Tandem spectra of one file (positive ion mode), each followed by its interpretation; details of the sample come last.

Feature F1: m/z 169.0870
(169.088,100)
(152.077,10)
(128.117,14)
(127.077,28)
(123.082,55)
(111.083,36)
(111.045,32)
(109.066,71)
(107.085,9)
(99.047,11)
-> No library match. No confident formula. Precursor loses C2H2O to 127.077, CH2O2 to 123.082, C2H4O2 to 109.066. By mass alone: 111.045 C6H7O2+, 109.066 C7H9O+. RT 9.9 min.

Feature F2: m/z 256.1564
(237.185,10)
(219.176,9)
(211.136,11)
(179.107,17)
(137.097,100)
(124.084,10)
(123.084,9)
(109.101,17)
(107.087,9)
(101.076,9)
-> Ion formula probably C13H22NO4+. A better scan would help confirm this. RT 9.5 min.
Peak formulas, by exact mass: 179.107 = C11H15O2+ (C2H7NO2 lost); 137.097 = C9H13O+ (C4H9NO3 lost); 109.101 = C8H13+ (C5H9NO4 lost)

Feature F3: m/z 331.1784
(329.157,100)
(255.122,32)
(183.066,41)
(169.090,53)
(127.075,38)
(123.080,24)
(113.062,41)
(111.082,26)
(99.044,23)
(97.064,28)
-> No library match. No confident formula. RT 9.9 min.

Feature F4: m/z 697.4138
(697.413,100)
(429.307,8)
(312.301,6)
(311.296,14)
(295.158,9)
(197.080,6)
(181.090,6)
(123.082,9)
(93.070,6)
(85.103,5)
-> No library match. No confident formula. By mass alone: 123.082 C8H11O+, 93.070 C7H9+. RT 9.6 min.

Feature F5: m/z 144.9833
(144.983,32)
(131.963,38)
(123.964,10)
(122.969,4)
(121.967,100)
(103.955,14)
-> Likely inorganic or metal-containing ion. RT 9.6 min.

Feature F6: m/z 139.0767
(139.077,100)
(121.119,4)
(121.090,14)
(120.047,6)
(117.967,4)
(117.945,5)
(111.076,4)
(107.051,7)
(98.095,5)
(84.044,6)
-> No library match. No confident formula. Precursor loses CH4O to 107.051. RT 10.0 min.

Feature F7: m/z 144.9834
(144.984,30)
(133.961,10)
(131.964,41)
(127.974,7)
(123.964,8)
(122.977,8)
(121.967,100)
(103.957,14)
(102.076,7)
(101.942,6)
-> Likely inorganic or metal-containing ion. RT 10.0 min.

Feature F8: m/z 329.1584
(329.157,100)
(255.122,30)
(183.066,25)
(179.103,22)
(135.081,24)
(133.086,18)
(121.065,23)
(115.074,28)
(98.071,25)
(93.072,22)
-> Ion formula probably C14H26NaO7+. Another ion of the same compound would help confirm this. RT 9.9 min.

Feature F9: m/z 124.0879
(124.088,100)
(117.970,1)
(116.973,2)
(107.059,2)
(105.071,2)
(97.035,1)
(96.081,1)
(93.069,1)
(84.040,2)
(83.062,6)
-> Ion formula C6H10N3+; adduct and structure open. A better scan would help confirm this. RT 10.0 min.

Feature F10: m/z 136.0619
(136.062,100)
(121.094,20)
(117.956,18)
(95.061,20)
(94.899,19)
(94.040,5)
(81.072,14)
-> Ion formula probably C5H6N5+. RT 10.0 min.

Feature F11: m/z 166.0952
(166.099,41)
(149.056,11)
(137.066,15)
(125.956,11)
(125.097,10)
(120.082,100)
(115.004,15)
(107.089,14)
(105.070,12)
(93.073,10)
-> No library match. No confident formula. RT 9.7 min.

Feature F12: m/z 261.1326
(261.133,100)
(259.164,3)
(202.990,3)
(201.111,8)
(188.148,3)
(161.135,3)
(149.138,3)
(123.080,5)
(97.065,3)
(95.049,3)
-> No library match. No confident formula. Precursor loses C2H4O2 to 201.111. RT 9.8 min.

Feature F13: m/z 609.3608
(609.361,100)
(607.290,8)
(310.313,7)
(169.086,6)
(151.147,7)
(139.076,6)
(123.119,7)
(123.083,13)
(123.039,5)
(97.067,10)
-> Ion formula probably C31H54NaO10+. A better scan would help confirm this. RT 9.7 min.

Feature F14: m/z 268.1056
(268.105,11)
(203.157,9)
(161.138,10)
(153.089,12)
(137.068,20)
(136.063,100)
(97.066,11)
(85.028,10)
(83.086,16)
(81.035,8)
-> Tentatively Adenosine, Nc1ncnc2c1ncn2C1OC(CO)C(O)C1O or a related isomer (C10H13N5O4, [M+H]+). RT 10.0 min.
Candidates for C10H13N5O4 [M+H]+, with the chance of each: Adenosine, Nc1ncnc2c1ncn2C1OC(CO)C(O)C1O: 0.25; not listed: 0.75
Peak formulas, by exact mass: 268.105 = C10H14N5O4+ (precursor); 153.089 = C7H11N3O+•; 136.063 = C5H6N5+ (C5H8O4 lost); 97.066 = C6H9O+ (C4H5N5O3 lost); 85.028 = C4H5O2+ (C6H9N5O2 lost); 83.086 = C6H11+ (C4H3N5O4 lost)

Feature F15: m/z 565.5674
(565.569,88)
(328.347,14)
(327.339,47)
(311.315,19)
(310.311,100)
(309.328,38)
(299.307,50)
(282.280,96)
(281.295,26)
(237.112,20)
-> [M+H]+ of C36H72N2O2; probably N-[2-(hexadecanoylamino)ethyl]octadecanamide, CCCCCCCCCCCCCCCCCC(=O)NCCNC(=O)CCCCCCCCCCCCCCC or a near isomer. RT 9.8 min.
Candidates for C36H72N2O2 [M+H]+, with the chance of each: N-[2-(hexadecanoylamino)ethyl]octadecanamide, CCCCCCCCCCCCCCCCCC(=O)NCCNC(=O)CCCCCCCCCCCCCCC: 0.71; not listed: 0.29
Peak formulas, by exact mass: 565.569 = C36H73N2O2+ (precursor); 327.339 = C20H43N2O+; 310.311 = C20H40NO+; 309.328 = C20H41N2+; 299.307 = C18H39N2O+; 282.280 = C18H36NO+; 281.295 = C18H37N2+

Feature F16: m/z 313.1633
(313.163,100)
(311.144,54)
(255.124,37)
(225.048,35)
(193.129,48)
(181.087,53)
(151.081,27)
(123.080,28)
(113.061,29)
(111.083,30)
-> Ion formula probably C16H25O6+. A better scan would help confirm this. Some main peaks are unassigned, so the spectrum may be mixed. RT 9.8 min.

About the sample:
Source: Eggerthella lenta
Acquired on: maXis
Preparation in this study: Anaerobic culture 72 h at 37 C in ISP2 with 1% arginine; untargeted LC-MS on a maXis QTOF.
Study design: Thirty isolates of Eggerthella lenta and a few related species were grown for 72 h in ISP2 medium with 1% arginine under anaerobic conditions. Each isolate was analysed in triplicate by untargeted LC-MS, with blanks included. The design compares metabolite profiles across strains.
Medium: ISP2 with 1% arginine
Time: 72 h
Strain: DSM2243DSMZ
Setting: anaerobic, 37 C
Method: maXis
Project: UCSF E lenta cultures of 30 isolates
Repository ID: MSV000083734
